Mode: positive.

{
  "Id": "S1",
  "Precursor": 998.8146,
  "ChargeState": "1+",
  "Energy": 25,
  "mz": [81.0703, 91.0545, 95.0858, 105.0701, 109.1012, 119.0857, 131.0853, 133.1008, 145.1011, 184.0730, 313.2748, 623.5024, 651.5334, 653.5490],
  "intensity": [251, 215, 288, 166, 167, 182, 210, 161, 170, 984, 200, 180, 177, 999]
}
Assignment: Small ions: 145.1011 C11H13+, 133.1008 C10H13+, 131.0853 C10H11+, 119.0857 C9H11+, 109.1012 C8H13+, 105.0701 C8H9+, 95.0858 C7H11+, 91.0545 C7H7+, 81.0703 C6H9+. It comes off at 1018 s.

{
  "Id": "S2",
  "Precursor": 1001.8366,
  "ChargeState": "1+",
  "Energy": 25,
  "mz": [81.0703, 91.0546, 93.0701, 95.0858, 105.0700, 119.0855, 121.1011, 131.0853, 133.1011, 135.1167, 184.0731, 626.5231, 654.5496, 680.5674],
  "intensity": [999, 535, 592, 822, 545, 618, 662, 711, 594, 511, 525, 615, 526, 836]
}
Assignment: Small ions: 135.1167 C10H15+, 133.1011 C10H13+, 131.0853 C10H11+, 121.1011 C9H13+, 119.0855 C9H11+, 105.0700 C8H9+, 95.0858 C7H11+, 93.0701 C7H9+, 91.0546 C7H7+, 81.0703 C6H9+. It comes off at 1025 s.

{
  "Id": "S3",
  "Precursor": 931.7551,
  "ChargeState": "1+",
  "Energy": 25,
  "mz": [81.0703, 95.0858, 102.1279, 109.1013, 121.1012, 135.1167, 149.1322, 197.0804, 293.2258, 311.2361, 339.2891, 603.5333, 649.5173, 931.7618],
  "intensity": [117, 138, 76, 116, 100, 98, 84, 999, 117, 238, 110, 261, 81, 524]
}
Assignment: Small ions: 149.1322 C11H17+, 135.1167 C10H15+, 121.1012 C9H13+, 109.1013 C8H13+, 102.1279 C6H16N+, 95.0858 C7H11+, 81.0703 C6H9+. It comes off at 1022 s.

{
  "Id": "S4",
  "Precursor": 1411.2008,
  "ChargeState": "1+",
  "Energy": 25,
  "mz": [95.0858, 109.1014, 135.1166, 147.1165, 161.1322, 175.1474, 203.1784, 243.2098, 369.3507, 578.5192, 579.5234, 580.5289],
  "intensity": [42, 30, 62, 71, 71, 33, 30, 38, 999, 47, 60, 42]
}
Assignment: Likely the lipid CE 22:6 (C49H76O2, [2M+NH4]+). Another ion of the same compound would help confirm this. It comes off at 1023 s.
Peak assignments: 95.0858 C7H11+ | 135.1166 C10H15+ | 147.1165 C11H15+ | 161.1322 C12H17+ | 369.3507 C27H45+

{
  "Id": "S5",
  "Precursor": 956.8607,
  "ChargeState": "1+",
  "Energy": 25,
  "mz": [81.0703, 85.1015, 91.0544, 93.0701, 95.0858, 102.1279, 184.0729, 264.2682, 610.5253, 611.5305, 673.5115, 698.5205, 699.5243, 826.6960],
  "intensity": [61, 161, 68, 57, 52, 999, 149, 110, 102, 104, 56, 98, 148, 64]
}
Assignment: Best ion formula, uncertain: C61H114NO6+. It comes off at 1019 s.
Peak assignments: 81.0703 C6H9+ | 85.1015 C6H13+ | 91.0544 C7H7+ | 93.0701 C7H9+ | 95.0858 C7H11+ | 184.0729 C9H12O4+• | 264.2682 C18H34N+

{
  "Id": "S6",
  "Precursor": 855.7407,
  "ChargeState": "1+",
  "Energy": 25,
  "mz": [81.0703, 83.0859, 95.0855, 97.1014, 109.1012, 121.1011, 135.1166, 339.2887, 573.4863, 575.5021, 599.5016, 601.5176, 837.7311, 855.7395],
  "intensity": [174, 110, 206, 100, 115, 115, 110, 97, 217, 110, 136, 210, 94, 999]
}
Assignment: Best ion formula, uncertain: C55H99O6+. It comes off at 1020 s.
Peak assignments: 81.0703 C6H9+ | 83.0859 C6H11+ | 95.0855 C7H11+ | 97.1014 C7H13+ | 109.1012 C8H13+ | 121.1011 C9H13+ | 135.1166 C10H15+ | 339.2887 C21H39O3+ | 575.5021 C37H67O4+ | 601.5176 C39H69O4+ | 837.7311 C55H97O5+ loss of H2O | 855.7395 precursor

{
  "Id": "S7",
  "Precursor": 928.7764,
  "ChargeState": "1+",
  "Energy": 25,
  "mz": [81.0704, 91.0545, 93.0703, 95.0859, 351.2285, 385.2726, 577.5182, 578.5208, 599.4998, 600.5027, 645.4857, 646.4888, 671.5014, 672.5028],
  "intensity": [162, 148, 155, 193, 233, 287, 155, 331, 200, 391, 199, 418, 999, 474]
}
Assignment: Small ions: 95.0859 C7H11+, 93.0703 C7H9+, 91.0545 C7H7+, 81.0704 C6H9+. The spectrum may be mixed. It comes off at 1023 s.

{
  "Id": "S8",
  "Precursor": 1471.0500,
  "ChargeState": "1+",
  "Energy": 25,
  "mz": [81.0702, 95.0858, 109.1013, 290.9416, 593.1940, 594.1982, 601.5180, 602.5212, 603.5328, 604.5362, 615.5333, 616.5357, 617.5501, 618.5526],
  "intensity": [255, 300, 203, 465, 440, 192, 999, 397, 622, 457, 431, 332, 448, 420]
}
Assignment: Small ions: 109.1013 C8H13+, 95.0858 C7H11+, 81.0702 C6H9+. It comes off at 1019 s.

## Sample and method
Organism or sample type: Homo sapiens
Acquired on: ABI Sciex 6600 TripleTOF
Sample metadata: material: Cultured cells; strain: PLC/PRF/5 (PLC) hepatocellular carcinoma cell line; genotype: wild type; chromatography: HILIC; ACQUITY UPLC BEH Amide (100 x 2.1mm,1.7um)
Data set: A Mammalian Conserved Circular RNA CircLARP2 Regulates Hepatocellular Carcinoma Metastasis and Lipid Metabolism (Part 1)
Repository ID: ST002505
